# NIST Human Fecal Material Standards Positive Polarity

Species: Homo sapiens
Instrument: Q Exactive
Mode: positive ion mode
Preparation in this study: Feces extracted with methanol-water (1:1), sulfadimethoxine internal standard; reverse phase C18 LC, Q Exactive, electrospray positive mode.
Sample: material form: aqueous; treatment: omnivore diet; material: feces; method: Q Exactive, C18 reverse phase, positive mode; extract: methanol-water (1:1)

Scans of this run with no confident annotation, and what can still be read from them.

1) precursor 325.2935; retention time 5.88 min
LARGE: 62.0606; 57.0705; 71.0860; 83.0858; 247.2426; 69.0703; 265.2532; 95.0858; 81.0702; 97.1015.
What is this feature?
Tentatively the lipid NAE 18:2 (C20H37NO2, [M+H]+). The selected precursor is its M+1 isotope peak. (p = 0.51)

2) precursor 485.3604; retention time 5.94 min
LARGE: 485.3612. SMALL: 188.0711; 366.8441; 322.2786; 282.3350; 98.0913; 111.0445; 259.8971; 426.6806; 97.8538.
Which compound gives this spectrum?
The ion is C29H50NaO4+. This ion alone may not settle the call.

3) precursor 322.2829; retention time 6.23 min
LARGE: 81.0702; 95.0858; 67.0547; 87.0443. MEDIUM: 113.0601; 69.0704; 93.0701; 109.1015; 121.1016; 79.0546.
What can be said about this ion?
The ion is C21H37O2+. The selected precursor is its M+1 isotope peak. (p = 0.92)

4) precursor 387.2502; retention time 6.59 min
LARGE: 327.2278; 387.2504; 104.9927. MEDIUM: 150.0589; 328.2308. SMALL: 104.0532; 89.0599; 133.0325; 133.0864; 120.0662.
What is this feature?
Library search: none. Formula: undetermined. By mass alone: 133.0864 C6H13O3+, 89.0599 C4H9O2+.

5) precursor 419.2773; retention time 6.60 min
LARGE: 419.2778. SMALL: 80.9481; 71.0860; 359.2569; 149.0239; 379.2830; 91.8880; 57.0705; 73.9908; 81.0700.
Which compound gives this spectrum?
Best ion formula, uncertain: C23H40NaO5+. A better scan would help confirm this.

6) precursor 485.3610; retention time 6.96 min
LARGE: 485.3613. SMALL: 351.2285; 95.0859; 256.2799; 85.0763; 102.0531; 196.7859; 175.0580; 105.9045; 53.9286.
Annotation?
Best ion formula, uncertain: C29H50NaO4+. This ion alone may not settle the call.

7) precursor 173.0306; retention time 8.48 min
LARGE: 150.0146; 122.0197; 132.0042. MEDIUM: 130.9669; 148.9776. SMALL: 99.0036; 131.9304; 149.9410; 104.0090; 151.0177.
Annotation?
Reads as inorganic or metal-containing ion. (p = 0.80)

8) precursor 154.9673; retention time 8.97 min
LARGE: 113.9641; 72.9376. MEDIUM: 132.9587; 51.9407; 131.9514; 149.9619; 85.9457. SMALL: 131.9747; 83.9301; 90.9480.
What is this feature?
Reads as inorganic or metal-containing ion. (p = 0.80)
